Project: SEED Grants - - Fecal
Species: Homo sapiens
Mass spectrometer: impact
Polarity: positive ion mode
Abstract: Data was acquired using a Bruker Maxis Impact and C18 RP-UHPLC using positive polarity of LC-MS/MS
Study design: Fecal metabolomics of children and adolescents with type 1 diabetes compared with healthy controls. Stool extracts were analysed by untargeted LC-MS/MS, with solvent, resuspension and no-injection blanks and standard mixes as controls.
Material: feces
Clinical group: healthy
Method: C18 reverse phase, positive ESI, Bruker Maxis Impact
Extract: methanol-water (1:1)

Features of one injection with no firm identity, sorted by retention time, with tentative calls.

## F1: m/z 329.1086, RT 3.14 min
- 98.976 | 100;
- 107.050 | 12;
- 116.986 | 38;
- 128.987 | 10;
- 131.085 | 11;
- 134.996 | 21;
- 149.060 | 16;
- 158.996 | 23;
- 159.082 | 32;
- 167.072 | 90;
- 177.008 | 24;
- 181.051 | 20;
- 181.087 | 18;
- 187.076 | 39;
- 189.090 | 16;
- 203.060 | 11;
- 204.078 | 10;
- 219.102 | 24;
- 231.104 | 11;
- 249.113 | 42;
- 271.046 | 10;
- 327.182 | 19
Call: Candidate ion formulas, none certain: C18H18ClN2O2+ (96% of fragment height).

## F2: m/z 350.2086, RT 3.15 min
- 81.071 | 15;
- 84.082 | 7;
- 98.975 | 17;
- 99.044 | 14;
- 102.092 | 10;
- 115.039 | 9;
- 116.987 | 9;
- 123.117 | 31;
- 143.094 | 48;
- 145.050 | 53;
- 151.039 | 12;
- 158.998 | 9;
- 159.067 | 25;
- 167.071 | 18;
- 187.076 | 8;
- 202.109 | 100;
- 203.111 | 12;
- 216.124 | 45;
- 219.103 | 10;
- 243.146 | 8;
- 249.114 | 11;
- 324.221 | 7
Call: Low-mass fragments fit 84.082 C5H10N+, 81.071 C6H9+. Candidate ion formulas, none certain: C16H33NO5P+ (91% of fragment height); C18H28N3O4+ (85% of fragment height).

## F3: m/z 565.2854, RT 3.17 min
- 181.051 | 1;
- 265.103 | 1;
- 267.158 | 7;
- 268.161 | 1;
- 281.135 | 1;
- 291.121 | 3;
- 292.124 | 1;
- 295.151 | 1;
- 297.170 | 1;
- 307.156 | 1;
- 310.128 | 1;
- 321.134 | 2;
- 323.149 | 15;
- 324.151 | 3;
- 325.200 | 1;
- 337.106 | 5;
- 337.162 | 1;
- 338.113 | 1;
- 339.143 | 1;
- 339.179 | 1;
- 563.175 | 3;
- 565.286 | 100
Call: The ion is C24H46NaO13+. This ion alone may not settle the call.

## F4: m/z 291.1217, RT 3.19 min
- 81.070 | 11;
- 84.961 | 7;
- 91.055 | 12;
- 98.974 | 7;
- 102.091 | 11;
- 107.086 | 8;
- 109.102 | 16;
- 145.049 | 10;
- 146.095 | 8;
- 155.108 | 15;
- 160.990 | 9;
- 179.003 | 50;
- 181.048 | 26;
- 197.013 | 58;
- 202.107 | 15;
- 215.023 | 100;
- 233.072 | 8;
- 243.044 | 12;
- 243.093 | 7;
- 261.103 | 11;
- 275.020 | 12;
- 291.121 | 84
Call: Best ion formula, uncertain: C14H20NaO5+. This scan alone may not settle the call. Much of the strong signal is not assigned to this ion.

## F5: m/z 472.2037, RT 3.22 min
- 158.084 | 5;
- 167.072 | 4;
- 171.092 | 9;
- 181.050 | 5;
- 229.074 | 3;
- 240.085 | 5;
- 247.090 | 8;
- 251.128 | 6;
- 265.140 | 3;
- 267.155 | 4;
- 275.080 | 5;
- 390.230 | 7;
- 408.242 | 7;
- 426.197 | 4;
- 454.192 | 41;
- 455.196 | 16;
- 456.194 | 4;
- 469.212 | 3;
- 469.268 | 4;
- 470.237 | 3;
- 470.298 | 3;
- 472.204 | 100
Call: Neutral losses: H2O to 454.192, CH2O2 to 426.197.

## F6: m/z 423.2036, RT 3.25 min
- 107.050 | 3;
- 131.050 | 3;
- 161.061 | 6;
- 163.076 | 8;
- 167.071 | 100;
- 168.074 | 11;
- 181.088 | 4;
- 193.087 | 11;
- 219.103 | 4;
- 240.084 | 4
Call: Tentatively 5,5'-Dimethoxysecoisolariciresinol, COc1cc(CC(CO)C(CO)Cc2cc(OC)c(O)c(OC)c2)cc(OC)c1O (C22H30O8, [M+H]+). Class: Dibenzylbutane lignans. Confidence 0.55.
Fragment ions: 193.087: C11H13O3+ | 181.088: C10H13O3+ | 167.071: C9H11O3+ | 163.076: C10H11O2+ | 161.061: C10H9O2+
Ranked candidates for C22H30O8 [M+H]+: 5,5'-Dimethoxysecoisolariciresinol, COc1cc(CC(CO)C(CO)Cc2cc(OC)c(O)c(OC)c2)cc(OC)c1O 55% | COc1cc(CC(O)C(O)CC(O)CCc2cc(OC)c(O)c(OC)c2)ccc1O 4% | not listed 41%

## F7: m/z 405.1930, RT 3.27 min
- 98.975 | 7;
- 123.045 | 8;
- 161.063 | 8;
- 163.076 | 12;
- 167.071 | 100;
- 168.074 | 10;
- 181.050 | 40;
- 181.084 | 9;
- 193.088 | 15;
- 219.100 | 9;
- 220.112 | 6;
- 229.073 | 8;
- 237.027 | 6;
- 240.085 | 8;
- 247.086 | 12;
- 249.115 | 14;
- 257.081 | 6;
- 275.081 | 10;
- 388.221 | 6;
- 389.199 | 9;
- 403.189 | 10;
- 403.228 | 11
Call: Best ion formula, uncertain: C22H29O7+. Confidence 0.77.
Fragment ions: 257.081: C15H13O4+ | 229.073: C10H13O6+ | 219.100: C13H15O3+ | 193.088: C11H13O3+ | 181.084: C10H13O3+ | 181.050: C9H9O4+ | 167.071: C9H11O3+ | 163.076: C10H11O2+ | 123.045: C7H7O2+

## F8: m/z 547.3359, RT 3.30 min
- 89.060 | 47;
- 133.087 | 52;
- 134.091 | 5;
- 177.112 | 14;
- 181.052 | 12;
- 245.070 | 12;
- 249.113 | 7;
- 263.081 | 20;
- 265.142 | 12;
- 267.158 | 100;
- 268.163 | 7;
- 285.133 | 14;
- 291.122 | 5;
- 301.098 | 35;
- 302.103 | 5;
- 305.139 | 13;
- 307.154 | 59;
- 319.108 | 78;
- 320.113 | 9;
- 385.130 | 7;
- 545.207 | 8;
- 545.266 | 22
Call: The ion is C24H51O13+. This scan alone may not settle the call.
